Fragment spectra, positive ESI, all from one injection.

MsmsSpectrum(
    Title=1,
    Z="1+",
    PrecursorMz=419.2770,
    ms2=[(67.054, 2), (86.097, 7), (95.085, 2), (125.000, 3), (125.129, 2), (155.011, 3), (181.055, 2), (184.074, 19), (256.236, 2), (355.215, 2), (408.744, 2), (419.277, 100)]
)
Low-mass fragments fit 95.085 C7H11+, 86.097 C5H12N+, 67.054 C5H7+. It comes off at 404 s.

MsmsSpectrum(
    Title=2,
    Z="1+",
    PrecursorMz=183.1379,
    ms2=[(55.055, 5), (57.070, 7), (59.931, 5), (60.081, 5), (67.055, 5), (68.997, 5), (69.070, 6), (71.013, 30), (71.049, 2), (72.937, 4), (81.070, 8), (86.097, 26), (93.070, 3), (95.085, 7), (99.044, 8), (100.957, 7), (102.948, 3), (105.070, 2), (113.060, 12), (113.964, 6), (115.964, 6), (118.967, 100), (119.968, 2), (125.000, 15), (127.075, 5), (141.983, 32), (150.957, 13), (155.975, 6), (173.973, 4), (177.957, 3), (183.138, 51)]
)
Low-mass fragments fit 113.060 C6H9O2+, 99.044 C5H7O2+, 95.085 C7H11+, 81.070 C6H9+, 71.013 C3H3O2+, 69.070 C5H9+, 67.055 C5H7+, 57.070 C4H9+. It comes off at 413 s.

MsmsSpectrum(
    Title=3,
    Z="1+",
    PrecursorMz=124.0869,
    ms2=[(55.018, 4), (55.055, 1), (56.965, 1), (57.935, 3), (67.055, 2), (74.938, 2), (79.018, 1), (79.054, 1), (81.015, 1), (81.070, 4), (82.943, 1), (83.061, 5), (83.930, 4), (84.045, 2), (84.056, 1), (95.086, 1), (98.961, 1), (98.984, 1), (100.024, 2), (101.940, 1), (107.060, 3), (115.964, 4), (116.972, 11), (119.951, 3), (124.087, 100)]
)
Ion formula C6H10N3+; adduct and structure open. It comes off at 414 s.

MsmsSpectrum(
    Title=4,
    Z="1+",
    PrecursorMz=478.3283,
    ms2=[(55.055, 4), (57.070, 10, "C4H9+"), (63.986, 2), (71.073, 4), (71.086, 9, "C5H11+"), (75.060, 2), (79.055, 2), (81.070, 8, "C6H9+"), (85.101, 3), (86.097, 100, "C5H12N+"), (95.086, 10, "C7H11+"), (97.101, 2), (104.107, 3), (109.065, 3), (109.101, 3), (125.000, 24, "C2H6O4P+"), (137.060, 15, "C8H9O2+"), (163.016, 30, "C5H8O4P+"), (181.027, 2), (184.016, 2), (184.074, 26, "C5H15NO4P+"), (235.840, 2), (390.742, 2), (419.256, 13, "C21H40O6P+ loss of C3H9N"), (448.964, 2), (478.329, 77, "precursor")]
)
Likely the lipid LPC 16:0 (C24H50NO7P, [M+H-H2O]+). It comes off at 404 s.

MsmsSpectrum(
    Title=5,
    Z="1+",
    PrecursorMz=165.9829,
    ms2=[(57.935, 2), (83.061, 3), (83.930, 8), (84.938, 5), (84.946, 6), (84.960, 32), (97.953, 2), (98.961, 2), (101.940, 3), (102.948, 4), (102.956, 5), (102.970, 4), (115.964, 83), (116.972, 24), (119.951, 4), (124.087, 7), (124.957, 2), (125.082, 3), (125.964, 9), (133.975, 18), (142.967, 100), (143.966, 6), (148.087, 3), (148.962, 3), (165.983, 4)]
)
Reads as inorganic or metal-containing ion. It comes off at 408 s.

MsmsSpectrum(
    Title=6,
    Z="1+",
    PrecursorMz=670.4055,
    ms2=[(57.071, 11, "C4H9+"), (71.074, 6), (79.055, 3), (81.070, 3), (86.097, 90, "C5H12N+"), (87.100, 3), (91.054, 7, "C7H7+"), (93.070, 27, "C7H9+"), (95.086, 5, "C7H11+"), (102.092, 4, "C5H12NO+"), (104.107, 13, "C5H14NO+"), (107.086, 4, "C8H11+"), (135.080, 5, "C9H11O+"), (146.982, 62, "C2H5NaO4P+"), (148.915, 3), (184.073, 38), (228.869, 3), (299.777, 3), (313.272, 4), (355.090, 5), (487.340, 100), (488.343, 13), (611.335, 40), (612.341, 3), (670.397, 9)]
)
Ion formula probably C33H62NNaO9P+. Another ion of the same compound would help confirm this. It comes off at 411 s.

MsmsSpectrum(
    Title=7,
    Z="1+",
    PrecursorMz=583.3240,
    ms2=[(57.070, 16, "C4H9+"), (67.055, 4, "C5H7+"), (69.070, 5, "C5H9+"), (71.086, 16, "C5H11+"), (81.034, 2), (81.070, 8, "C6H9+"), (83.086, 5, "C6H11+"), (85.101, 11, "C6H13+"), (95.086, 15, "C7H11+"), (97.101, 8, "C7H13+"), (98.984, 26, "H4O4P+"), (109.029, 5, "C6H5O2+"), (109.101, 9, "C8H13+"), (111.117, 5, "C8H15+"), (123.117, 5, "C9H15+"), (137.132, 4), (155.010, 100, "C3H8O5P+"), (184.074, 5), (267.267, 5, "C18H35O+"), (317.063, 4, "C9H18O10P+"), (341.305, 53, "C21H41O3+"), (342.309, 6)]
)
Likely the lipid LPI 18:0 (C27H53O12P, [M+H-H2O]+). It comes off at 407 s.

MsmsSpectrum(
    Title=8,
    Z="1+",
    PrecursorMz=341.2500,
    ms2=[(55.055, 9, "C4H7+"), (57.070, 29, "C4H9+"), (67.055, 6, "C5H7+"), (69.070, 19, "C5H9+"), (71.086, 23, "C5H11+"), (79.055, 5, "C6H7+"), (81.070, 20, "C6H9+"), (83.086, 20, "C6H11+"), (85.101, 19, "C6H13+"), (91.054, 11, "C7H7+"), (93.070, 13, "C7H9+"), (95.085, 22, "C7H11+"), (105.070, 10, "C8H9+"), (107.086, 6, "C8H11+"), (109.101, 11, "C8H13+"), (117.070, 17, "C9H9+"), (119.086, 12, "C9H11+"), (129.070, 27, "C10H9+"), (131.086, 13, "C10H11+"), (133.101, 5, "C10H13+"), (143.086, 36, "C11H11+"), (145.101, 11, "C11H13+"), (157.101, 33, "C12H13+"), (159.117, 5, "C12H15+"), (169.101, 11, "C13H13+"), (171.117, 26, "C13H15+"), (183.117, 10, "C14H15+"), (185.133, 19, "C14H17+"), (197.133, 14, "C15H17+"), (199.148, 18, "C15H19+"), (211.149, 10, "C16H19+"), (213.164, 10, "C16H21+"), (225.163, 9), (291.209, 10), (309.222, 20, "C22H29O+ loss of CH4O"), (341.248, 100, "precursor")]
)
Ion formula probably C23H33O2+. It comes off at 414 s.

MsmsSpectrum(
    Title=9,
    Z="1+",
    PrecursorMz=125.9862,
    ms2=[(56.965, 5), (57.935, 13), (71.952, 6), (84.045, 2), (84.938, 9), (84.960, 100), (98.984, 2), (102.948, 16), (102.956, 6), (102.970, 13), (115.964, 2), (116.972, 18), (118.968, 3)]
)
Reads as inorganic or metal-containing ion. It comes off at 405 s.

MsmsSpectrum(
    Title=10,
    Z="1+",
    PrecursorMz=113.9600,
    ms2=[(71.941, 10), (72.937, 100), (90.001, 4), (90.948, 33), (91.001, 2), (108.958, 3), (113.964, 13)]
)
Reads as inorganic or metal-containing ion. It comes off at 410 s.

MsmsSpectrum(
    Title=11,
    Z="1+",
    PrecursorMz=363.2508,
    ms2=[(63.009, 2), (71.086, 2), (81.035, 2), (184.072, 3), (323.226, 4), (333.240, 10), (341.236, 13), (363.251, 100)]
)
Ion formula probably C20H36NaO4+. It comes off at 404 s.

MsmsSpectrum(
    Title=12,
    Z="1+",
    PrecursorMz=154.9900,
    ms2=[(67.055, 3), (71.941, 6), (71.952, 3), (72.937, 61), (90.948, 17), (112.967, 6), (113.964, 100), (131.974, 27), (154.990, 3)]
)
Reads as inorganic or metal-containing ion. It comes off at 409 s.

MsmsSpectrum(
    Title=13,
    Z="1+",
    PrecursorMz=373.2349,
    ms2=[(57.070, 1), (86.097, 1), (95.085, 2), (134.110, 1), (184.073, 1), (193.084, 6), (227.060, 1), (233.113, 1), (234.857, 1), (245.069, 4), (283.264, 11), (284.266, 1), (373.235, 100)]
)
Ion formula probably C21H34NaO4+. A better scan would help confirm this. It comes off at 410 s.

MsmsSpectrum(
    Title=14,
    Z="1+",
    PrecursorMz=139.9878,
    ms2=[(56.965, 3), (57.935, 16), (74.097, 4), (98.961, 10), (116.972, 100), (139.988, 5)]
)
Reads as inorganic or metal-containing ion. A better scan would help confirm this. It comes off at 414 s.

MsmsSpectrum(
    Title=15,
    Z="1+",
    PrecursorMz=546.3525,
    ms2=[(57.034, 3), (57.070, 11, "C4H9+"), (69.070, 2), (71.086, 11, "C5H11+"), (81.070, 3), (83.086, 3), (85.101, 6, "C6H13+"), (86.097, 39, "C5H12N+"), (95.086, 6, "C7H11+"), (97.101, 3), (104.107, 6, "C5H14NO+"), (109.101, 3), (111.117, 2), (146.982, 100, "C2H5NaO4P+"), (341.305, 37, "C21H41O3+"), (342.308, 3), (487.280, 34, "C23H45NaO7P+ loss of C3H9N"), (488.284, 5), (546.354, 12, "precursor")]
)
C26H54NNaO7P+; most likely C26H54NO7P as [M+Na]+. No structure assigned. Class: Glycerophospholipids. It comes off at 405 s.

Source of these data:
Organism: Mus musculus
Instrument: Q Exactive
Preparation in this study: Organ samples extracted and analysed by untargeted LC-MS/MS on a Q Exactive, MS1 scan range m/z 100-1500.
Material: heart
Sex: female
Dataset: ABX 3D Mouse Plates 22-28
